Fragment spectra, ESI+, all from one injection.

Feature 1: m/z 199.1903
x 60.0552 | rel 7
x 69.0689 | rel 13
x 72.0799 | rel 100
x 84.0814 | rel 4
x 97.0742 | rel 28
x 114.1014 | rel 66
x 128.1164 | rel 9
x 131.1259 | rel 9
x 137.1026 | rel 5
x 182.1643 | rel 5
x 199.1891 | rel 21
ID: Tentatively 1-(4-aminobutyl)-2-(3-methylbut-2-enyl)guanidine, CC(C)=CCNC(=N)NCCCCN (C10H22N4, [M+H]+). It comes off at 26 s.
Peak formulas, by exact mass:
- 199.1891 = precursor
- 182.1643 = C10H20N3+ (NH3 lost)
- 131.1259 = C5H15N4+ (C5H8 lost)
- 128.1164 = C6H14N3+ (C4H9N lost)
- 114.1014 = C5H12N3+ (C5H11N lost)
- 97.0742 = C5H9N2+
- 72.0799 = C4H10N+
- 69.0689 = C5H9+
Candidates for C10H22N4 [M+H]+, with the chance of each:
- 1-(4-aminobutyl)-2-(3-methylbut-2-enyl)guanidine, CC(C)=CCNC(=N)NCCCCN 0.53
- C=CC(C)(C)NC(=N)NCCCCN (in silico) 0.04
- something else 0.43

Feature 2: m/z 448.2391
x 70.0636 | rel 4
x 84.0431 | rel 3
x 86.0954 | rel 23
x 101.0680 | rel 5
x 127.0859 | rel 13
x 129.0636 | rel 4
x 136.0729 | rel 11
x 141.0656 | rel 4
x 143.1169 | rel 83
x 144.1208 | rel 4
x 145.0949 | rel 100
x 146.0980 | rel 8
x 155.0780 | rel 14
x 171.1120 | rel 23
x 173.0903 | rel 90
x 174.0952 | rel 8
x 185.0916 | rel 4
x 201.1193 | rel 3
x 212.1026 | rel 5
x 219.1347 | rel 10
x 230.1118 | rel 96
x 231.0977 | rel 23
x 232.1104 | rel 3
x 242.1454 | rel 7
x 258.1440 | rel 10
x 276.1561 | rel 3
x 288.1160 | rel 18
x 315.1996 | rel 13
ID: Small ions: 101.0680 C4H9N2O+, 86.0954 C5H12N+. Commonly read as 86.0954 (leucine or isoleucine immonium), though other structures fit. No confident formula. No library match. It comes off at 45 s.

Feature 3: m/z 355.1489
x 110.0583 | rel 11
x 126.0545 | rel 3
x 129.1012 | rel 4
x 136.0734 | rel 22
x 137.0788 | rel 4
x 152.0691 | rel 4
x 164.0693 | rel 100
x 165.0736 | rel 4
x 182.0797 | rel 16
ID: Ranked ion formulas (unconfirmed): C16H23N2O7+, score 0.28. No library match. It comes off at 46 s.

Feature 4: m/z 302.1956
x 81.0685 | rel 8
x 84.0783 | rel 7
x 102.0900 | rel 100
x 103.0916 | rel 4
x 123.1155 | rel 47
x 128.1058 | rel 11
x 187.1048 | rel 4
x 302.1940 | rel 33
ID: Tentatively CC1(C)CC(OC(=O)CCC(=O)O)CC(C)(C)N1CCO (C15H27NO5, [M+H]+). It comes off at 49 s.
Peak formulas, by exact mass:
- 302.1940 = precursor
- 128.1058 = C7H14NO+
- 123.1155 = C9H15+
- 102.0900 = C5H12NO+
- 84.0783 = C5H10N+
- 81.0685 = C6H9+
Candidates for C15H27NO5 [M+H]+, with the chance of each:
- CC1(C)CC(OC(=O)CCC(=O)O)CC(C)(C)N1CCO 0.65
- CC1(C)CC(O)CC(C)(C)N1CCOC(=O)CCC(=O)O 0.05
- CCON1C(C)(C)CC(OC(=O)CCC(=O)O)CC1(C)C 0.04
- CC(O)N1C(C)(C)CC(OC(=O)CCC(=O)O)CC1(C)C 0.03
- something else 0.23

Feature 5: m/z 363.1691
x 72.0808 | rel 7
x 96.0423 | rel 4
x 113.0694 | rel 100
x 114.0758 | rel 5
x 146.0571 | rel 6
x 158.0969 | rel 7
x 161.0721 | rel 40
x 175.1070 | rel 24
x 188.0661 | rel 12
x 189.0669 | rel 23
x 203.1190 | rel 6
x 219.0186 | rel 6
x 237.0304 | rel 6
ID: Ion formula probably C14H27N4O5S+. It comes off at 58 s.
Peak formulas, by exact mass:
- 203.1190 = C9H19N2OS+
- 189.0669 = C7H13N2O2S+
- 175.1070 = C7H15N2O3+
- 161.0721 = C6H13N2OS+
- 158.0969 = C8H16NS+
- 113.0694 = C5H9N2O+
- 96.0423 = C5H6NO+
- 72.0808 = C4H10N+

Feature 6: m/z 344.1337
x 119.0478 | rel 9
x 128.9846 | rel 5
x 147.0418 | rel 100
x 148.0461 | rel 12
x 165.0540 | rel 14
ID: [M+NH4]+ of C15H18O8; a weak lead is Coumaroyl Hexoside, O=C(C=Cc1ccc(O)cc1)OC1OC(CO)C(O)C(O)C1O or something close to it. Likely class: Cinnamic acids and derivatives. It comes off at 124 s.
Peak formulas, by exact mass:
- 165.0540 = C9H9O3+
- 147.0418 = C9H7O2+
- 119.0478 = C8H7O+
Candidates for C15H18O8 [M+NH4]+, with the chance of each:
- Coumaroyl Hexoside, O=C(C=Cc1ccc(O)cc1)OC1OC(CO)C(O)C(O)C1O 0.56
- O=C(C=Cc1ccccc1O)OC1OC(CO)C(O)C(O)C1O 0.05
- O=C(C=Cc1ccc(O)cc1)OCC1OC(O)C(O)C(O)C1O 0.04
- O=C(O)C=Cc1ccc(OC2OC(CO)C(O)C(O)C2O)cc1 0.04
- something else 0.31

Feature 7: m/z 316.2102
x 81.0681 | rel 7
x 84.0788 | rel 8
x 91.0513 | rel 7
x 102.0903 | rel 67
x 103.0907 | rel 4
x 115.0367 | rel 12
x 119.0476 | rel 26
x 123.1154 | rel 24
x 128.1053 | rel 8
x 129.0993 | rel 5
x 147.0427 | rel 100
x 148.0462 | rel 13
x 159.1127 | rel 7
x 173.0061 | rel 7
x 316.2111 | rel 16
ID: Ion C16H30NO5+, likely [M+H]+ of C16H29NO5; structure open. A better scan would help confirm this. It comes off at 159 s.
Peak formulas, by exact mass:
- 316.2111 = precursor
- 147.0427 = C9H7O2+
- 128.1053 = C7H14NO+
- 123.1154 = C9H15+
- 119.0476 = C8H7O+
- 115.0367 = C5H7O3+
- 102.0903 = C5H12NO+
- 91.0513 = C7H7+
- 84.0788 = C5H10N+
- 81.0681 = C6H9+
Candidates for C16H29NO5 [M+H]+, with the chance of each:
- COC(=O)CCC(=O)OCCN1C(C)(C)CC(O)CC1(C)C 0.09
- CC1(C)CC(OC(=O)CCCC(=O)O)CC(C)(C)N1CCO (in silico) 0.03
- something else 0.88

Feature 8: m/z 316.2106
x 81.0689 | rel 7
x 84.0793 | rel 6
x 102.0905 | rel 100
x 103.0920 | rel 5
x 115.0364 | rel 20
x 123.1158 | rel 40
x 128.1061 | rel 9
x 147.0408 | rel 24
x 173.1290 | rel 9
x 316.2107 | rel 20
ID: Ion C16H30NO5+, likely [M+H]+ of C16H29NO5; structure open. It comes off at 165 s.
Peak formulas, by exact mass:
- 316.2107 = precursor
- 173.1290 = C13H17+
- 147.0408 = C9H7O2+
- 128.1061 = C7H14NO+
- 123.1158 = C9H15+
- 115.0364 = C5H7O3+
- 102.0905 = C5H12NO+
- 84.0793 = C5H10N+
- 81.0689 = C6H9+
Candidates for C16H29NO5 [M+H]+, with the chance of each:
- COC(=O)CCC(=O)OCCN1C(C)(C)CC(O)CC1(C)C 0.11
- CC1(C)CC(OC(=O)CCCC(=O)O)CC(C)(C)N1CCO (in silico) 0.03
- COC(=O)CCC(=O)OC1CC(C)(C)N(CCO)C(C)(C)C1 (in silico) 0.03
- something else 0.83

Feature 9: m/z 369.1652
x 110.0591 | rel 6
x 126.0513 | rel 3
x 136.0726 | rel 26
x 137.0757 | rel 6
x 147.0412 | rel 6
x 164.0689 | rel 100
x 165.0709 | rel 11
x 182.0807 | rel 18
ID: No confident formula. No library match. It comes off at 172 s.

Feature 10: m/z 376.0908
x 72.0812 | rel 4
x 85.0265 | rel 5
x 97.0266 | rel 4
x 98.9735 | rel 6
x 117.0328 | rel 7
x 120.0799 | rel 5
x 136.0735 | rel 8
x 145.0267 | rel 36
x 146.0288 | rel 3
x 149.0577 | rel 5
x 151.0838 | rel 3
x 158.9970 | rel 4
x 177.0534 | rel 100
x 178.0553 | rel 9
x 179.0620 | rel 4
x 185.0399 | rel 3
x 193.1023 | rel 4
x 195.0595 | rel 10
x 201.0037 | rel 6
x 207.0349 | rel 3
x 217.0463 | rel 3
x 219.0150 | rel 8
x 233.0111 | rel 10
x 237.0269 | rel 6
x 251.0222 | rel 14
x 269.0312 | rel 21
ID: No confident formula. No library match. It comes off at 180 s.

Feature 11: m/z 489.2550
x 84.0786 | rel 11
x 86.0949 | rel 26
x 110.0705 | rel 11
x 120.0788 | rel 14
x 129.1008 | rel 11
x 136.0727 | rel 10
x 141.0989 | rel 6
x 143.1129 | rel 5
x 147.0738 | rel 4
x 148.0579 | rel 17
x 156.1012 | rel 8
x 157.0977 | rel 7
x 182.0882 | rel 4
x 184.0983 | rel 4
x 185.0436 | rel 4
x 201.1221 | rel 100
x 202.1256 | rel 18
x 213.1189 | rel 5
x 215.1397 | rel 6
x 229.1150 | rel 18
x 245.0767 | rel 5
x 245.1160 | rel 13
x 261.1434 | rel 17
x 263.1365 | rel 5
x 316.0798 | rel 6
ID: Ion C21H37N4O9+, likely [M+H]+ of C21H36N4O9; structure open. A better scan would help confirm this. It comes off at 199 s.
Peak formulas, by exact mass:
- 263.1365 = C14H19N2O3+
- 245.1160 = C15H17O3+
- 229.1150 = C10H17N2O4+
- 215.1397 = C15H19O+
- 201.1221 = C9H17N2O3+
- 157.0977 = C12H13+
- 156.1012 = C8H14NO2+
- 148.0579 = C5H10NO4+
- 141.0989 = C7H13N2O+
- 129.1008 = C6H13N2O+
- 120.0788 = C8H10N+
- 110.0705 = C5H8N3+
- 86.0949 = C5H12N+
- 84.0786 = C5H10N+

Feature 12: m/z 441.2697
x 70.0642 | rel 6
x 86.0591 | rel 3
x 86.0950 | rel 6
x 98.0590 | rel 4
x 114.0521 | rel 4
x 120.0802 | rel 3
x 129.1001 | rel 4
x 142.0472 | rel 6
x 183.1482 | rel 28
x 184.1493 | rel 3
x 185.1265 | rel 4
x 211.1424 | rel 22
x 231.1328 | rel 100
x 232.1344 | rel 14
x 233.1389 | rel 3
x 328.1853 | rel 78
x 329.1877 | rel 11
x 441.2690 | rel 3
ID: Small ions: 86.0950 C5H12N+, 70.0642 C4H8N+. Ranked ion formulas (unconfirmed): C19H42N2O7P+, score 0.09. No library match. It comes off at 201 s.

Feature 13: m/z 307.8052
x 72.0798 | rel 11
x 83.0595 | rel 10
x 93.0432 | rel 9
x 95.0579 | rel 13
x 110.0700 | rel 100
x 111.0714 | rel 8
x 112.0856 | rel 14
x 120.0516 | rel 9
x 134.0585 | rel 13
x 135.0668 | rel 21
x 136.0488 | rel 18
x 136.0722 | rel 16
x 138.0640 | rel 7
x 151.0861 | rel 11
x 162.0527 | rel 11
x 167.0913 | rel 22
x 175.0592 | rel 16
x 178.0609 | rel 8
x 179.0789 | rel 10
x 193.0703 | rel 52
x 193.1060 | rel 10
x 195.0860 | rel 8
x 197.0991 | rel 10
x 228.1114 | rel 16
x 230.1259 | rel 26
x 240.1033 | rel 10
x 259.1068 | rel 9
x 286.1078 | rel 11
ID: Small ions: 72.0798 C4H10N+. No confident formula. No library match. It comes off at 203 s.

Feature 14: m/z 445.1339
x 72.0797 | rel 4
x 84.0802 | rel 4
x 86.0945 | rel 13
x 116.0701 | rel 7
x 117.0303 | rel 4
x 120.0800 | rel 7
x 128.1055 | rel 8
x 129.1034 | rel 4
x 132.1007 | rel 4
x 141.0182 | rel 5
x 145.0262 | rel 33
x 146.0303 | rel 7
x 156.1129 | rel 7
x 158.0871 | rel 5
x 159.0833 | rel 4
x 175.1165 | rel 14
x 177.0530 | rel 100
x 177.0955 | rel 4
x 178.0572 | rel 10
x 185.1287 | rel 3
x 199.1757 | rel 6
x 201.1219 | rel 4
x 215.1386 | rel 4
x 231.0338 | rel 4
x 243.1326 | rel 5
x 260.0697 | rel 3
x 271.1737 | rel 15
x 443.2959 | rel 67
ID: Small ions: 116.0701 C5H10NO2+, 86.0945 C5H12N+. No confident formula. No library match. It comes off at 210 s.

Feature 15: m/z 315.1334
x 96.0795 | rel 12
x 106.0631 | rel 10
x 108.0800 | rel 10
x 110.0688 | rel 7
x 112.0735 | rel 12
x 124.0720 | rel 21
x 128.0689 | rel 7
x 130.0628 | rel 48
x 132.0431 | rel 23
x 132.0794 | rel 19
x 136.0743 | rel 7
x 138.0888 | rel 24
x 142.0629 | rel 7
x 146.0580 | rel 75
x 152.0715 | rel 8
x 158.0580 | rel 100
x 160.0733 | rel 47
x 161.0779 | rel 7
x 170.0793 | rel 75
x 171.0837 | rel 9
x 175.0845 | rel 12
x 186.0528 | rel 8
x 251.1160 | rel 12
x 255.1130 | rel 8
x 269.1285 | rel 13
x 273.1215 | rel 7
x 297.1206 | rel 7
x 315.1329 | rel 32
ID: Ion C17H19N2O4+, likely [M+H]+ of C17H18N2O4; structure open. It comes off at 219 s.
Peak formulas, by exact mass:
- 315.1329 = precursor
- 297.1206 = C17H17N2O3+ (H2O lost)
- 273.1215 = C15H17N2O3+ (C2H2O lost)
- 269.1285 = C16H17N2O2+ (CH2O2 lost)
- 251.1160 = C16H15N2O+ (CH2O2 + H2O lost)
- 186.0528 = C11H8NO2+
- 175.0845 = C10H11N2O+
- 170.0793 = C8H12NO3+
- 160.0733 = C10H10NO+
- 158.0580 = C10H8NO+
- 146.0580 = C9H8NO+
- 142.0629 = C10H8N+
- 138.0888 = C8H12NO+
- 136.0743 = C8H10NO+
- 132.0794 = C9H10N+
- 132.0431 = C8H6NO+
- 130.0628 = C9H8N+
- 128.0689 = C6H10NO2+
- 112.0735 = C6H10NO+
- 108.0800 = C7H10N+
- 106.0631 = C7H8N+
- 96.0795 = C6H10N+

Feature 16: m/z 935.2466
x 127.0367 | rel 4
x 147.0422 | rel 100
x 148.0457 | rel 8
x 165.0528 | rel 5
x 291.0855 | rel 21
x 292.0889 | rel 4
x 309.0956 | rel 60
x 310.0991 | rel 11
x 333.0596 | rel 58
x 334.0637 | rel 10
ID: [M+H]+ of C42H46O24; a weak lead is COc1c(O)cc2oc(-c3ccc(O)c(O)c3)c(OC3OC(COC4OC(CO)C(O)C(O)C4OC(=O)C=Cc4ccc(O)cc4)C(O)C(O)C3OC3OCC(O)(CO)C3O)c(=O)c2c1O or something close to it. It comes off at 231 s.
Peak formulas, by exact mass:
- 309.0956 = C15H17O7+
- 165.0528 = C9H9O3+
- 147.0422 = C9H7O2+
- 127.0367 = C6H7O3+
Candidates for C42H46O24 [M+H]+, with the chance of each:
- COc1c(O)cc2oc(-c3ccc(O)c(O)c3)c(OC3OC(COC4OC(CO)C(O)C(O)C4OC(=O)C=Cc4ccc(O)cc4)C(O)C(O)C3OC3OCC(O)(CO)C3O)c(=O)c2c1O 0.12
- something else 0.88

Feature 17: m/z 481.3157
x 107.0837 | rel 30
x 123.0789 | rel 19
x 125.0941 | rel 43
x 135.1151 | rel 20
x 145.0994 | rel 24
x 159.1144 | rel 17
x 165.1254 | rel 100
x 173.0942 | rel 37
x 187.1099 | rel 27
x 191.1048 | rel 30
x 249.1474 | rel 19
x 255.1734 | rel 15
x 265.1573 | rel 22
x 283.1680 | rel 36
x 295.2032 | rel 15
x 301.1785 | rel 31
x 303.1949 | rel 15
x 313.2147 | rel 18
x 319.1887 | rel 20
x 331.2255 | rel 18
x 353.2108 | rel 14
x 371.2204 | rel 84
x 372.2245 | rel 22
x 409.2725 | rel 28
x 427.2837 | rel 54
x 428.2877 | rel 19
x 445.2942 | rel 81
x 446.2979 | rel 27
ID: [M+H]+ of C27H44O7, probably Ecdysterone, CC(C)(O)CCC(O)C(C)(O)C1CCC2(O)C3=CC(=O)C4CC(O)C(O)CC4(C)C3CCC12C. Likely class: Steroids and steroid derivatives. It comes off at 234 s.
Peak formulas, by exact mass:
- 445.2942 = C27H41O5+ (2 H2O lost)
- 427.2837 = C27H39O4+ (3 H2O lost)
- 409.2725 = C27H37O3+ (H8O4 lost)
- 331.2255 = C21H31O3+
- 319.1887 = C19H27O4+
- 303.1949 = C19H27O3+
- 255.1734 = C18H23O+
- 249.1474 = C15H21O3+
- 191.1048 = C12H15O2+
- 187.1099 = C13H15O+
- 173.0942 = C12H13O+
- 165.1254 = C11H17O+
- 159.1144 = C12H15+
- 145.0994 = C11H13+
- 135.1151 = C10H15+
- 125.0941 = C8H13O+
- 123.0789 = C8H11O+
- 107.0837 = C8H11+
Candidates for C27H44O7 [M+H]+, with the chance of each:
- Ecdysterone, CC(C)(O)CCC(O)C(C)(O)C1CCC2(O)C3=CC(=O)C4CC(O)C(O)CC4(C)C3CCC12C 0.75
- CC(C)(O)CCC(O)C(C)(O)C1CCC(=O)C23CC(=O)C4CC(O)C(O)CC4(C)C2CCC13C 0.03
- something else 0.22

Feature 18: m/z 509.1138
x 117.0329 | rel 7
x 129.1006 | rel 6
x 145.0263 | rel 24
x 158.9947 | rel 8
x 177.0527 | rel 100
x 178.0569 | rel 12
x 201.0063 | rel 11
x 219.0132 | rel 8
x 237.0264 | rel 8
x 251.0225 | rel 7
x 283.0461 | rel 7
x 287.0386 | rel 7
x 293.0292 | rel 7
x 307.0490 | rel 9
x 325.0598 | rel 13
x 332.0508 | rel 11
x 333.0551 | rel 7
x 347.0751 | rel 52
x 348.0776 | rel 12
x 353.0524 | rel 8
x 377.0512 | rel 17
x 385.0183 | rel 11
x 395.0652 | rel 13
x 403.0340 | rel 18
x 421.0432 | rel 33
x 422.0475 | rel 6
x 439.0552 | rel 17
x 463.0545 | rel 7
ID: Ranked ion formulas (unconfirmed): C20H21N4O12+, score 0.24. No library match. It comes off at 240 s.

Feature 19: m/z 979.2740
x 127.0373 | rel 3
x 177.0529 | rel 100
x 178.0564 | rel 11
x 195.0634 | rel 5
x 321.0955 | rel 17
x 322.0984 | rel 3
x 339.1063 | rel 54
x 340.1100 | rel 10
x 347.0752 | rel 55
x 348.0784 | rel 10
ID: Ion C44H51O25+, likely [M+H]+ of C44H50O25; structure open. It comes off at 242 s.
Peak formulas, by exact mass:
- 339.1063 = C16H19O8+
- 195.0634 = C10H11O4+
- 177.0529 = C10H9O3+
Candidates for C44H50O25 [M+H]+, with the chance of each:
- COc1cc(C=CC(=O)OC2C(OCC3OC(Oc4c(-c5ccc(O)c(OC)c5)oc5cc(O)c(OC)c(O)c5c4=O)C(OC4OCC(O)(CO)C4O)C(O)C3O)OC(CO)C(O)C2O)ccc1O 0.18
- something else 0.82

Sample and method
Source given for the study: food metagenome
MS platform: maXis
Sample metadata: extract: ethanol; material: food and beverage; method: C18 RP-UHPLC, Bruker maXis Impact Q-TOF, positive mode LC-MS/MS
Title: Global Foodomics dataset 3500
Keywords: food
